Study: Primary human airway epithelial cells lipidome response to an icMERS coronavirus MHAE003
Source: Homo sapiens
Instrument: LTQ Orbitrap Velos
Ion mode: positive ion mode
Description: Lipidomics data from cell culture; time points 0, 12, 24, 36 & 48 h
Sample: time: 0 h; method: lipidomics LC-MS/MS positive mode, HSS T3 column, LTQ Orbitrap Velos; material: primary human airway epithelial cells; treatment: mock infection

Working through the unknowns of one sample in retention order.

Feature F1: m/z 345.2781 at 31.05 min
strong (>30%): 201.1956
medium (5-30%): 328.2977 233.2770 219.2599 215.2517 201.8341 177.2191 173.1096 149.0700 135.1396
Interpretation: Ion formula probably C23H37O2+. A better scan would help confirm this. Some main peaks are unassigned, so the spectrum may be mixed.

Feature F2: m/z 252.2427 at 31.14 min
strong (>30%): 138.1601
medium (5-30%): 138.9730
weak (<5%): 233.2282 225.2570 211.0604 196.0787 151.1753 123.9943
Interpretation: Composition C15H30N3+; not identified further. A better scan would help confirm this. Some main peaks are unassigned, so the spectrum may be mixed.

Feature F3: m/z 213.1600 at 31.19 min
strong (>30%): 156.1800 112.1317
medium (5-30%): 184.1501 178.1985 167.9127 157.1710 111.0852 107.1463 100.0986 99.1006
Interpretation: Ion formula probably C11H21N2O2+. A better scan would help confirm this. Some main peaks are unassigned, so the spectrum may be mixed.

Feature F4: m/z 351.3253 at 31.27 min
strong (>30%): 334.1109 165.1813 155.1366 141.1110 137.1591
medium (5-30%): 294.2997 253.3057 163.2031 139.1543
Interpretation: Composition C23H43O2+; not identified further. A better scan would help confirm this. Some main peaks are unassigned, so the spectrum may be mixed.

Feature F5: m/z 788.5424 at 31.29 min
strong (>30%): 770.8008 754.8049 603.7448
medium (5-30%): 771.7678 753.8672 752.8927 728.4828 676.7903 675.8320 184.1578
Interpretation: Ion formula probably C42H79NO10P+. Some main peaks are unassigned, so the spectrum may be mixed.

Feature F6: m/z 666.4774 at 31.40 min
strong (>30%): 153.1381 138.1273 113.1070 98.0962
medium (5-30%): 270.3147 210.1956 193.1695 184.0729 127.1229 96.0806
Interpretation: Low-mass fragments fit 153.1381 C9H17N2+, 138.1273 C9H16N+, 127.1229 C7H15N2+, 113.1070 C6H13N2+, 98.0962 C6H12N+, 96.0806 C6H10N+. Formula: undetermined. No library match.

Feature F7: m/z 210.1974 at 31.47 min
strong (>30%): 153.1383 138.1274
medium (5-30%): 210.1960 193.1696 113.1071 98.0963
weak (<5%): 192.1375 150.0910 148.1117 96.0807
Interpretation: Likely formula C12H23N3 ([M+H]+, ion C12H24N3+). (p = 0.85).
Peak assignments: 96.0807: C6H10N+ loss of C6H14N2; 98.0963: C6H12N+ loss of C6H12N2; 113.1071: C6H13N2+ loss of C6H11N; 138.1274: C9H16N+ loss of C3H8N2; 153.1383: C9H17N2+ loss of C3H7N; 193.1696: C12H21N2+ loss of NH3; 210.1960: precursor

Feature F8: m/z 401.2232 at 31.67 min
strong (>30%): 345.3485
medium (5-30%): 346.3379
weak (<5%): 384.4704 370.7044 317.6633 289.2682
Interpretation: Ion formula probably C23H33N2O2S+. Some main peaks are unassigned, so the spectrum may be mixed.
